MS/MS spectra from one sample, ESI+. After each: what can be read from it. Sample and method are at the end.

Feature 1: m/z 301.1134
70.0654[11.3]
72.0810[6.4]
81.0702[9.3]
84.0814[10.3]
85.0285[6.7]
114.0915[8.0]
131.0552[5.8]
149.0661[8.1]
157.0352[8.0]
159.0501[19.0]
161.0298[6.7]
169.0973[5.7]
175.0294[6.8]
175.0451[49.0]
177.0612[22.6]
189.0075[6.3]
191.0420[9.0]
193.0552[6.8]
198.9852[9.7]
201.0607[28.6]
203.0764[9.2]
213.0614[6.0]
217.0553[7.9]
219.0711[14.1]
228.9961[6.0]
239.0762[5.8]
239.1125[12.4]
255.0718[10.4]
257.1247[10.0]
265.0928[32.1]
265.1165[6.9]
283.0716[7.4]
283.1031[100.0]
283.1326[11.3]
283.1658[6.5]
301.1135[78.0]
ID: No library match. No confident formula. Mass differences fit H2O to 283.1031, 2 H2O to 265.0928, CO2 to 257.1247, C2H6O to 255.0718. Fragments with one fitting formula: 169.0973 C8H13N2O2+, 114.0915 C6H12NO+, 85.0285 C4H5O2+, 81.0702 C6H9+, 72.0810 C4H10N+, 70.0654 C4H8N+. tR 27 s.

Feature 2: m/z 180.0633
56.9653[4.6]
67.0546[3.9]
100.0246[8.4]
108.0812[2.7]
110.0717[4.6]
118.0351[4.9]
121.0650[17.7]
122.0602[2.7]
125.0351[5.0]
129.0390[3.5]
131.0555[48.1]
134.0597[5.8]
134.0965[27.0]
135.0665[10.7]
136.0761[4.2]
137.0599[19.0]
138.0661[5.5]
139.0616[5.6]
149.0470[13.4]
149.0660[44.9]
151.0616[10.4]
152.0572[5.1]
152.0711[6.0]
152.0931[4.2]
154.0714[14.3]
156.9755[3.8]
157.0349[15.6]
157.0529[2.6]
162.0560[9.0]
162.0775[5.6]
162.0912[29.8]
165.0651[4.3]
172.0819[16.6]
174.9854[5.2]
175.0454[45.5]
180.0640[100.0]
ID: Ion formula C7H11NNaO3+; adduct and structure open. This ion alone may not settle the call. tR 30 s.

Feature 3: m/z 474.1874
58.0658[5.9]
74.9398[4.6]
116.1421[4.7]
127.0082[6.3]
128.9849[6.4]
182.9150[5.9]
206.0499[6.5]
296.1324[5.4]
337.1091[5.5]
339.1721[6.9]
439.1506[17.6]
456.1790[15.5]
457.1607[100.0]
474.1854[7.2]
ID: Ion formula probably C23H28N3O8+. (p = 0.80). tR 35 s.
Assigned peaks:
474.1854 precursor
457.1607 C23H25N2O8+ (loss of NH3)
439.1506 C23H23N2O7+ (loss of H2O + NH3)
58.0658 C3H8N+

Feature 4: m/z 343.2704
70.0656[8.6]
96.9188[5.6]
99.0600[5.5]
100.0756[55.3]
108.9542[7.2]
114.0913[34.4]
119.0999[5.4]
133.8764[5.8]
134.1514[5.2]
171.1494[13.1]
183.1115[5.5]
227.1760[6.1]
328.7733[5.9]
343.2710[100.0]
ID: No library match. Ranked ion formulas (unconfirmed): C17H35N4O3+, score 0.44. Fragments with one fitting formula: 171.1494 C9H19N2O+, 114.0913 C6H12NO+, 100.0756 C5H10NO+, 70.0656 C4H8N+. Possible markers: 70.0656 (proline immonium). tR 35 s.

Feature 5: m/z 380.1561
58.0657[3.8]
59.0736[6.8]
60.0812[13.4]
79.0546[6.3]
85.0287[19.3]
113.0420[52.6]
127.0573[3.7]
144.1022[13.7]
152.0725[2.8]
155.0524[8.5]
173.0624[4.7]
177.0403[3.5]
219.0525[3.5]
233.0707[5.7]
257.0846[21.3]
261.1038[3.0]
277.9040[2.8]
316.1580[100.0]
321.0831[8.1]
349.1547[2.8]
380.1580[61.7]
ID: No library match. Ranked ion formulas (unconfirmed): C19H27ClN3OS+, score 0.26; C16H30NO5S2+, score 0.10. Fragments with one fitting formula: 144.1022 C7H14NO2+, 85.0287 C4H5O2+, 79.0546 C6H7+, 60.0812 C3H10N+. Possible markers: 85.0287 (the acylcarnitine marker). tR 38 s.

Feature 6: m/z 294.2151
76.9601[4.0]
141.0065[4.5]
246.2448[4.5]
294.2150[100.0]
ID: Ion formula C14H29N3NaO2+; adduct and structure open. This ion alone may not settle the call. tR 45 s.

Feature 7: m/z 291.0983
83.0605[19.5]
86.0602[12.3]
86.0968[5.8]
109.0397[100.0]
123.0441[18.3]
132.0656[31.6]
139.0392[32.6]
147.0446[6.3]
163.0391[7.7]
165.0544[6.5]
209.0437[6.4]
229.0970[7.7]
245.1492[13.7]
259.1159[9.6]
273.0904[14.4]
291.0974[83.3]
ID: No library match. Ranked ion formulas (unconfirmed): C14H15N2O5+, score 0.81. If right, neutral C14H14N2O5, [M+H]+. Under C14H15N2O5+: fragment formulas: 229.0970 C13H13N2O2+, 209.0437 C10H9O5+, 165.0544 C9H9O3+, 163.0391 C9H7O3+, 147.0446 C9H7O2+, 139.0392 C7H7O3+, 132.0656 C5H10NO3+, 123.0441 C7H7O2+, 109.0397 C5H5N2O+, 86.0602 C4H8NO+, 83.0605 C4H7N2+. tR 47 s.

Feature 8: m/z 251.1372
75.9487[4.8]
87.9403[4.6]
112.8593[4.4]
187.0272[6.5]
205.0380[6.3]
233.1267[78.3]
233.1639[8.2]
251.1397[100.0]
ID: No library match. Ranked ion formulas (unconfirmed): C11H20N2NaO3+, score 0.08. Mass differences fit H2O to 233.1267. tR 52 s.

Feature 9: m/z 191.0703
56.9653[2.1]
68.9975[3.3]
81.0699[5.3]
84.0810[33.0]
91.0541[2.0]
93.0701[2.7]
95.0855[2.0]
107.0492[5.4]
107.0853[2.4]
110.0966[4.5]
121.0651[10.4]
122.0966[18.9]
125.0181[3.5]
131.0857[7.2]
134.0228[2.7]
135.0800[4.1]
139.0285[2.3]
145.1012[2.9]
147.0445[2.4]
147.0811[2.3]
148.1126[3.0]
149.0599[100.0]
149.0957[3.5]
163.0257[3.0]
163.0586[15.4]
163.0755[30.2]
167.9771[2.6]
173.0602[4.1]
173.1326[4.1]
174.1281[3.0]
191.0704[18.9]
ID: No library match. No confident formula. Mass differences fit CO to 163.0755, C2H2O to 149.0599. Fragments with one fitting formula: 131.0857 C10H11+, 121.0651 C8H9O+, 107.0492 C7H7O+, 84.0810 C5H10N+, 81.0699 C6H9+. Possible markers: 84.0810 (lysine or pipecolate immonium). tR 59 s.

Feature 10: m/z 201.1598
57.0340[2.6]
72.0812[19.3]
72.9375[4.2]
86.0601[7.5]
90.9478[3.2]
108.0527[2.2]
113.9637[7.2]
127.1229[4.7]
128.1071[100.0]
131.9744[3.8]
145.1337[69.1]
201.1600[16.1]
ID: [M+H]+ of C10H20N2O2; best candidate, uncertain: N-[4-(propanoylamino)butyl]propanamide, CCC(=O)NCCCCNC(=O)CC. Class: Carboxylic acids and derivatives. (p = 0.62). tR 60 s.
Ranked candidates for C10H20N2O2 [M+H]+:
N-[4-(propanoylamino)butyl]propanamide, CCC(=O)NCCCCNC(=O)CC, p=0.62
none of these, p=0.38
Assigned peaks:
201.1600 precursor
145.1337 C7H17N2O+ (loss of C3H4O)
128.1071 C7H14NO+ (loss of C3H7NO)
127.1229 C7H15N2+ (loss of C3H6O2)
86.0601 C4H8NO+
72.0812 C4H10N+

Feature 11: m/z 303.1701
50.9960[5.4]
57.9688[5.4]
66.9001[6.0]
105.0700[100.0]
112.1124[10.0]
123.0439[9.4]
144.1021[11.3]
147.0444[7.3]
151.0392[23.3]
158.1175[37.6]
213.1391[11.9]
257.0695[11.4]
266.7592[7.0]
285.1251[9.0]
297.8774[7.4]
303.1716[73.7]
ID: Ion formula probably C17H23N2O3+. (p = 0.54). tR 68 s.
Assigned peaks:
303.1716 precursor
213.1391 C14H17N2+ (loss of C3H6O3)
158.1175 C8H16NO2+
151.0392 C8H7O3+
147.0444 C9H7O2+
144.1021 C7H14NO2+
123.0439 C7H7O2+
112.1124 C7H14N+
105.0700 C8H9+

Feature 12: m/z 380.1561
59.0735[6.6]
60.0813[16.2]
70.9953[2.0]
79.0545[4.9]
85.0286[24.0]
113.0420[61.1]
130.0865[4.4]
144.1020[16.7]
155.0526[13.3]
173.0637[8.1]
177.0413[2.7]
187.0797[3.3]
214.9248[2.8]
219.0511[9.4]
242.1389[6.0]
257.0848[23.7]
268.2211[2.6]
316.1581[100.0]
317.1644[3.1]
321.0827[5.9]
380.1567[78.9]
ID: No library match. Ranked ion formulas (unconfirmed): C16H30NO5S2+, score 0.10. Fragments with one fitting formula: 144.1020 C7H14NO2+, 85.0286 C4H5O2+, 60.0813 C3H10N+. Possible markers: 85.0286 (the acylcarnitine marker). tR 68 s.

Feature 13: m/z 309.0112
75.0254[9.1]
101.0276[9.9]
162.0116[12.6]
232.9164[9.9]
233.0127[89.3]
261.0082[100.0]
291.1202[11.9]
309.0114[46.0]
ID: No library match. Ranked ion formulas (unconfirmed): C11H9N4O3S2+, score 0.71. If right, neutral C11H8N4O3S2, [M+H]+. Under C11H9N4O3S2+: assigned ions: 233.0127 C9H5N4O2S+, 162.0116 C7H4N3S+. Mass differences fit CH4S to 261.0082. tR 82 s.

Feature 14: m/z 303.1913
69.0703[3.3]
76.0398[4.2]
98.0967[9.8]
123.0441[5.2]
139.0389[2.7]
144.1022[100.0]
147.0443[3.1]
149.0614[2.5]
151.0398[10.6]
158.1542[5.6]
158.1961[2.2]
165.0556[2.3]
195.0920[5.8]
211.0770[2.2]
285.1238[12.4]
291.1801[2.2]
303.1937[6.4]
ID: Ion formula probably C14H27N2O5+. This ion alone may not settle the call. (p = 0.69). tR 116 s.
Assigned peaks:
303.1937 precursor
158.1542 C9H20NO+
151.0398 C8H7O3+
144.1022 C7H14NO2+
123.0441 C7H7O2+
98.0967 C6H12N+
76.0398 C2H6NO2+

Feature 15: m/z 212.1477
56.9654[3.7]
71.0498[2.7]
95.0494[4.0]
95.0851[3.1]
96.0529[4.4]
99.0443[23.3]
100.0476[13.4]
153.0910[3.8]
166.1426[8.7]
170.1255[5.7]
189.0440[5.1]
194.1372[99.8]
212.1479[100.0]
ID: Ion formula C11H19N2O2+; adduct and structure open. What was isolated is the M+1 isotope of that ion. tR 116 s.

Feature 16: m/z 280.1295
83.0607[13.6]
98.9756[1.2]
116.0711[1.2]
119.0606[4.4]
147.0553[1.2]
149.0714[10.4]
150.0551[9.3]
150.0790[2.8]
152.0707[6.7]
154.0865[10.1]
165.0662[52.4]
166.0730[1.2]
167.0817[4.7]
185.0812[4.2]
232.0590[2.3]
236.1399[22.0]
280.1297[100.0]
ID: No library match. Ranked ion formulas (unconfirmed): C13H18N3O4+, score 0.79. If right, neutral C13H17N3O4, [M+H]+. Under C13H18N3O4+: fragments: 236.1399 C12H18N3O2+, 185.0812 C9H13O4+, 167.0817 C8H11N2O2+, 165.0662 C8H9N2O2+, 154.0865 C8H12NO2+, 152.0707 C8H10NO2+, 150.0551 C8H8NO2+, 149.0714 C8H9N2O+, 119.0606 C7H7N2+, 83.0607 C4H7N2+. Mass differences fit CO2 to 236.1399. tR 121 s.

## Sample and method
Sample origin: Homo sapiens
Acquired on: Q Exactive
Sample metadata: clinical group: Staphylococcus aureus device infection; extract: ethanol-water (9:1); treatment: bacteriophage therapy with antibiotics; material: feces swab; time: day 3; method: C18 reverse phase, positive ESI, Q Exactive
Dataset: Bacteriophage
Repository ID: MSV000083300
